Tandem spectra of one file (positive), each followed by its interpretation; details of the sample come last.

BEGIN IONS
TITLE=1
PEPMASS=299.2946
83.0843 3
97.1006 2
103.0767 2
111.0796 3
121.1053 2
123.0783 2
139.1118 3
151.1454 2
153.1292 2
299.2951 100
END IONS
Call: C19H39O2+; most likely C19H38O2 as [M+H]+. No structure assigned. Eluted at 748 s.

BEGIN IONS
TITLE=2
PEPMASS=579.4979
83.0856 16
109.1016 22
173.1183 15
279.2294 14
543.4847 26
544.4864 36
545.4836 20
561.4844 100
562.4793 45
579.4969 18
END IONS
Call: The ion is C36H67O5+. Eluted at 751 s.

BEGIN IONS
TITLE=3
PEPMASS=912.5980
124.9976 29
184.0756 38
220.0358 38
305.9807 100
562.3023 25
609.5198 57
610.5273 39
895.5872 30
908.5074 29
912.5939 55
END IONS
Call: No formula scored well. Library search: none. Eluted at 759 s.

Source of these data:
Organism: Homo sapiens
Mass spectrometer: maXis 4G
Preparation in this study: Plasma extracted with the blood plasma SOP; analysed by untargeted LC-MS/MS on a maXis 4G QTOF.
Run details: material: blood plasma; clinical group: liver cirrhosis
Title: Nobel twin study blood plasma
Tags: blood, serum, twins, NAFLD, Cirrhosis
Repository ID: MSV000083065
